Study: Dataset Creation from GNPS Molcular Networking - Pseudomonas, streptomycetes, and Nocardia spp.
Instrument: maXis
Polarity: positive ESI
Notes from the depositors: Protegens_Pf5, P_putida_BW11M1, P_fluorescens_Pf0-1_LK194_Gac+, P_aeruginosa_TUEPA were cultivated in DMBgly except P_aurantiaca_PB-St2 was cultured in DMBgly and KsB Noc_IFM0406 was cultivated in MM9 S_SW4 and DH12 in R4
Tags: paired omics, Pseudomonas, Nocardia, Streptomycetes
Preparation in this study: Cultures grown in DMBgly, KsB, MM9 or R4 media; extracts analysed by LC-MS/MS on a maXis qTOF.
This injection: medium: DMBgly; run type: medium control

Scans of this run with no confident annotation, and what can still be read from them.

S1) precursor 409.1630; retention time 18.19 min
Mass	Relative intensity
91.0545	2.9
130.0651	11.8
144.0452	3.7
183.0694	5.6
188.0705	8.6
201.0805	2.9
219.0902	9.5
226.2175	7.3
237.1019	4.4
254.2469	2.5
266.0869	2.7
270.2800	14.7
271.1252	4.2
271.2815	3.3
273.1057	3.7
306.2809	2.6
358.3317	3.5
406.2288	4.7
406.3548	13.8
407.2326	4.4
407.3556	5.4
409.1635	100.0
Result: Low-mass fragments fit 130.0651 C9H8N+, 91.0545 C7H7+. Commonly read as 130.0651 (indole methylene), 91.0545 (benzyl or tropylium), though other structures fit.

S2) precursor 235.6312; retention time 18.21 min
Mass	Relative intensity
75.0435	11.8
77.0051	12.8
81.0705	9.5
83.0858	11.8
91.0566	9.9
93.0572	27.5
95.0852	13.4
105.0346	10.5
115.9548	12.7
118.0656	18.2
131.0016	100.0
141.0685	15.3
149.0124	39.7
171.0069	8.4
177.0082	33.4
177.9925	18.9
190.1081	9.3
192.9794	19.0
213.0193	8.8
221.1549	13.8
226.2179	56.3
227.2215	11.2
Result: Unknown.

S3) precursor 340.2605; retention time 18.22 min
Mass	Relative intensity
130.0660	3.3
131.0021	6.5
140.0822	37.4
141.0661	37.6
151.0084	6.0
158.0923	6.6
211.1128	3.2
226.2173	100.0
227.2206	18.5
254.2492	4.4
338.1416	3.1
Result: Low-mass fragments fit 158.0923 C6H12N3O2+, 141.0661 C6H9N2O2+, 140.0822 C6H10N3O+.

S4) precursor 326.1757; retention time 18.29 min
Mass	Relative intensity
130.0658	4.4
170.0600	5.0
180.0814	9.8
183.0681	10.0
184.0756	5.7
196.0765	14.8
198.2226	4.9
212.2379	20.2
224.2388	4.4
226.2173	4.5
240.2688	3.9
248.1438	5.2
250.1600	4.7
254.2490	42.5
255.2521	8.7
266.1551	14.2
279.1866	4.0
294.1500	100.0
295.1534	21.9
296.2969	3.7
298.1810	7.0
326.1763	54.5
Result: C20H24NO3+; most likely C20H23NO3 as [M+H]+. No structure assigned. Confidence 0.78.
Assigned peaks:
326.1763 = C20H24NO3+ (precursor)
298.1810 = C19H24NO2+
294.1500 = C19H20NO2+
266.1551 = C18H20NO+
250.1600 = C18H20N+
248.1438 = C18H18N+
196.0765 = C13H10NO+
184.0756 = C12H10NO+
183.0681 = C12H9NO+•
180.0814 = C13H10N+
170.0600 = C11H8NO+
130.0658 = C9H8N+

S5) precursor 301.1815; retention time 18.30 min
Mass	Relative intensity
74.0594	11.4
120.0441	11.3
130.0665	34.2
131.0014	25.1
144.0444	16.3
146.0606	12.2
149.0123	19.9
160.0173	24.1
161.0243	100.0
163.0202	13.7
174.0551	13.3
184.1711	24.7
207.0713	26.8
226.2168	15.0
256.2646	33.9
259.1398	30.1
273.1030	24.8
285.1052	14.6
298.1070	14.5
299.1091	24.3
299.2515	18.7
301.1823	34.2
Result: Unknown.

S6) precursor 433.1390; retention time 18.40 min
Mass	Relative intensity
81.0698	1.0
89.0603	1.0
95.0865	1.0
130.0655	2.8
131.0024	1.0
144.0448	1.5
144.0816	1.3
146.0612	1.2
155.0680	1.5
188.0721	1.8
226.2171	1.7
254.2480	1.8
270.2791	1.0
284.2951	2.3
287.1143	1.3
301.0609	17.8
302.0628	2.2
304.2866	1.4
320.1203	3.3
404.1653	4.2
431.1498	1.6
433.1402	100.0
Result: Low-mass fragments fit 144.0816 C10H10N+, 130.0655 C9H8N+, 89.0603 C4H9O2+, 81.0698 C6H9+. Commonly read as 130.0655 (indole methylene), though other structures fit.

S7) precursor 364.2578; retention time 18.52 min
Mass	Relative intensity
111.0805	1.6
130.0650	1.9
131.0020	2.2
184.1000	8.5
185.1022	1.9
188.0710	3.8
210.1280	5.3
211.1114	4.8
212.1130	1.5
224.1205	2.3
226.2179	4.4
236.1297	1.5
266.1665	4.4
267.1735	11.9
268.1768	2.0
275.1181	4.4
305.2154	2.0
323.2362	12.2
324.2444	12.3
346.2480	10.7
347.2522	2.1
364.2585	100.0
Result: Precursor loses H2O to 346.2480. Low-mass fragments fit 130.0650 C9H8N+, 111.0805 C7H11O+. Commonly read as 130.0650 (indole methylene), though other structures fit.

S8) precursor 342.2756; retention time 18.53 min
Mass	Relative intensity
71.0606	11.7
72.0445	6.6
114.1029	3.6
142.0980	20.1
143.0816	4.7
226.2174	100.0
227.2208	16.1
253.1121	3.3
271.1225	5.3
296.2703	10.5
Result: Ranked ion formulas (unconfirmed): C18H36N3O3+, score 0.73. If right, neutral C18H35N3O3, [M+H]+. If C18H36N3O3+: main product ions: 296.2703 C17H34N3O+, 226.2174 C14H28NO+, 143.0816 C6H11N2O2+, 142.0980 C6H12N3O+, 72.0445 C3H6NO+, 71.0606 C3H7N2+. Precursor loses CH2O2 to 296.2703.

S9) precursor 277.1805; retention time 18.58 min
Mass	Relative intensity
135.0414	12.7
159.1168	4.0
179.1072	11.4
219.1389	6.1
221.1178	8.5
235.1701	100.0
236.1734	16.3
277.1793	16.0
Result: C17H25O3+; most likely C17H24O3 as [M+H]+. No structure assigned. Confidence 0.86.
Possible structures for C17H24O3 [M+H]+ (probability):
(2,6-ditert-butyl-4-formylphenyl) acetate, CC(=O)Oc1c(C(C)(C)C)cc(C=O)cc1C(C)(C)C: 0.11
not listed: 0.89
Assigned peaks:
277.1793 = C17H25O3+ (precursor)
235.1701 = C15H23O2+
221.1178 = C13H17O3+
219.1389 = C14H19O2+
179.1072 = C11H15O2+
159.1168 = C12H15+

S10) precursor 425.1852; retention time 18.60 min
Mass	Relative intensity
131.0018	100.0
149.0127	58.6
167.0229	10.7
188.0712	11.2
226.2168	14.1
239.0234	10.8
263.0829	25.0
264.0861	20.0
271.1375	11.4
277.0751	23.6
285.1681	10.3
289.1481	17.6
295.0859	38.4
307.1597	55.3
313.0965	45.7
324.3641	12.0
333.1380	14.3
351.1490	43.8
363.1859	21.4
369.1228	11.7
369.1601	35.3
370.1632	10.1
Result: Ranked ion formulas (unconfirmed): C19H29N4O5S+, score 0.16. Precursor loses C4H8 to 369.1228.

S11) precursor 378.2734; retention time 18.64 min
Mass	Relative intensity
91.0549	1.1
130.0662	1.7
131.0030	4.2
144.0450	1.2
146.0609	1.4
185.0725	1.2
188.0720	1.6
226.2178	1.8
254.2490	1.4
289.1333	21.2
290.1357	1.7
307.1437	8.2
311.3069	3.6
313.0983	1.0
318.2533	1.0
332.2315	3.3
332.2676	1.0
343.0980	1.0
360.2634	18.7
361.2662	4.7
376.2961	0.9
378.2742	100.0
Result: Precursor loses H2O to 360.2634, C2H6O to 332.2315. Low-mass fragments fit 130.0662 C9H8N+, 91.0549 C7H7+.

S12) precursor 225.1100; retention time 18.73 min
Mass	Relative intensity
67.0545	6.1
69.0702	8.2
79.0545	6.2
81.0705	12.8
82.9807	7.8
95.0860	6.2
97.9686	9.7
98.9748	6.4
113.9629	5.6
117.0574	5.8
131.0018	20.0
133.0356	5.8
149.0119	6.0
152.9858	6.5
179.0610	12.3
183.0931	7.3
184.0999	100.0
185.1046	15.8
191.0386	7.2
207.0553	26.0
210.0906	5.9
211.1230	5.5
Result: Tentative composition C10H18NaO4+. This spectrum alone may not be enough to confirm it. Much of the strong signal is not assigned to this ion.

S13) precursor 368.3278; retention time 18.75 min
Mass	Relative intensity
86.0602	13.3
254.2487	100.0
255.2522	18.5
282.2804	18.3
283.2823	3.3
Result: Ranked ion formulas (unconfirmed): C21H42N3O2+, score 0.41. Low-mass fragments fit 86.0602 C4H8NO+.

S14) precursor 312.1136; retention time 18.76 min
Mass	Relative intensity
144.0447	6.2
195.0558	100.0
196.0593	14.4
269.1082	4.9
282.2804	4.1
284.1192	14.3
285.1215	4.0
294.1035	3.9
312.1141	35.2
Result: C20H14N3O+; most likely C20H13N3O as [M+H]+. No structure assigned. Confidence 0.76.
Assigned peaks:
312.1141 = C20H14N3O+ (precursor)
284.1192 = C19H14N3+
269.1082 = C19H13N2+
195.0558 = C12H7N2O+
144.0447 = C9H6NO+

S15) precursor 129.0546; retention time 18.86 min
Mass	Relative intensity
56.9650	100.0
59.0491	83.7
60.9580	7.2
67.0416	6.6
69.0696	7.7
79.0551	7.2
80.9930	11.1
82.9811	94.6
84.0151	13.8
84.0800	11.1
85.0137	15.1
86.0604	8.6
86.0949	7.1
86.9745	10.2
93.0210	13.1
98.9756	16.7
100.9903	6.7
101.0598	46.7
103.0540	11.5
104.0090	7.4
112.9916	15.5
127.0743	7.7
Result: Precursor loses CO to 101.0598. Low-mass fragments fit 101.0598 C5H9O2+, 79.0551 C6H7+, 69.0696 C5H9+, 59.0491 C3H7O+.

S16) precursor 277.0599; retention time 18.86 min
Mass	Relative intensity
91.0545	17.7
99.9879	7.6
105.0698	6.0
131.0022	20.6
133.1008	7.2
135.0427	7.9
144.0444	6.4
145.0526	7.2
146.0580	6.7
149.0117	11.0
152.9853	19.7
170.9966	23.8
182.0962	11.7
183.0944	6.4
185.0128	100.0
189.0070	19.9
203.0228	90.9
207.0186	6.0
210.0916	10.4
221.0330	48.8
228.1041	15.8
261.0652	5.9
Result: Precursor loses C6H10O4 to 131.0022. Low-mass fragments fit 91.0545 C7H7+. Commonly read as 91.0545 (benzyl or tropylium), though other structures fit.

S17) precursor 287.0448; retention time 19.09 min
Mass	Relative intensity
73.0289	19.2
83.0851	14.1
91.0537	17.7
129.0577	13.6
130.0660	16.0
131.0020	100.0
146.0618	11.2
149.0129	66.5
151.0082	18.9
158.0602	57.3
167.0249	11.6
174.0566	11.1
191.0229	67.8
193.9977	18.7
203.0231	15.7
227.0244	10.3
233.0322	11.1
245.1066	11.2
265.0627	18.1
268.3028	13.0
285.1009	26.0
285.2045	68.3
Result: Ion formula C13H13NaO4P+; adduct and structure open. This ion alone may not settle the call.

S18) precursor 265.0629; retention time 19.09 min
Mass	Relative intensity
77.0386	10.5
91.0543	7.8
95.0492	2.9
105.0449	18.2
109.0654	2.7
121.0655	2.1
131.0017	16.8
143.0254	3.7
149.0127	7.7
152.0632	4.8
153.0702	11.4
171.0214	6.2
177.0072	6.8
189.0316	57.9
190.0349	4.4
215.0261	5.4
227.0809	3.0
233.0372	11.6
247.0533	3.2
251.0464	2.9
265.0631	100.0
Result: Tentatively methyl diphenyl phosphate, COP(=O)(Oc1ccccc1)Oc1ccccc1 (C13H13O4P, [M+H]+). Confidence 0.57.
Possible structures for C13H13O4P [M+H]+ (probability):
methyl diphenyl phosphate, COP(=O)(Oc1ccccc1)Oc1ccccc1: 0.57
not listed: 0.43
Assigned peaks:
265.0631 = C13H14O4P+ (precursor)
251.0464 = C12H12O4P+
247.0533 = C13H12O3P+
233.0372 = C12H10O3P+
189.0316 = C7H10O4P+
171.0214 = C7H8O3P+
153.0702 = C12H9+
109.0654 = C7H9O+
95.0492 = C6H7O+
91.0543 = C7H7+
77.0386 = C6H5+

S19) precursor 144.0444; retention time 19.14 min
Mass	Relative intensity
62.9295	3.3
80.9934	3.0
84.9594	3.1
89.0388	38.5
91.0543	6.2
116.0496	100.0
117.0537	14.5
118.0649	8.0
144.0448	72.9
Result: Tentative composition C9H6NO+. May be an in-source fragment. Confidence 0.51.
Assigned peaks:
144.0448 = C9H6NO+ (precursor)
116.0496 = C8H6N+
89.0388 = C7H5+

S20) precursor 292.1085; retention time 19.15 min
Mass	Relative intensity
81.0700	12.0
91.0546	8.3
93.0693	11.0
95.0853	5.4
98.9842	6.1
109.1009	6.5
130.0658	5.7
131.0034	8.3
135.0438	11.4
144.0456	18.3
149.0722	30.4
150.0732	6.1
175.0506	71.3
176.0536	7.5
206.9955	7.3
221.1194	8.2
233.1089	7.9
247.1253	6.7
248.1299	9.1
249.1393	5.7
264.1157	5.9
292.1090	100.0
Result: Low-mass fragments fit 130.0658 C9H8N+, 109.1009 C8H13+, 95.0853 C7H11+, 91.0546 C7H7+, 81.0700 C6H9+.

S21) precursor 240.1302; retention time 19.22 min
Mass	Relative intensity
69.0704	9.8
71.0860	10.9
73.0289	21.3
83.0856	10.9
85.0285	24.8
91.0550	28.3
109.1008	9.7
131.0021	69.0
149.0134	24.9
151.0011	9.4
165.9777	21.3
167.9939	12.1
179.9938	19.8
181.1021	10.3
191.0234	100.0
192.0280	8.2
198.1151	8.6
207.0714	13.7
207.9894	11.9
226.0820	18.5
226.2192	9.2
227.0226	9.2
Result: Low-mass fragments fit 85.0285 C4H5O2+, 83.0856 C6H11+.

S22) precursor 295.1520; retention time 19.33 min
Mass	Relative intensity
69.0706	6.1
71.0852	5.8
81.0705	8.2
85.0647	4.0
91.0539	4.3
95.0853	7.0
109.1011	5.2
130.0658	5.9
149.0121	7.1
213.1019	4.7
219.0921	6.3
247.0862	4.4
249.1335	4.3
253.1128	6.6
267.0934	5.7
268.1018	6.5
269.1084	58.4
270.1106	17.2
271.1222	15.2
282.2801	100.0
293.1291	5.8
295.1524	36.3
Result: Low-mass fragments fit 130.0658 C9H8N+, 109.1011 C8H13+, 95.0853 C7H11+, 81.0705 C6H9+, 71.0852 C5H11+, 69.0706 C5H9+.
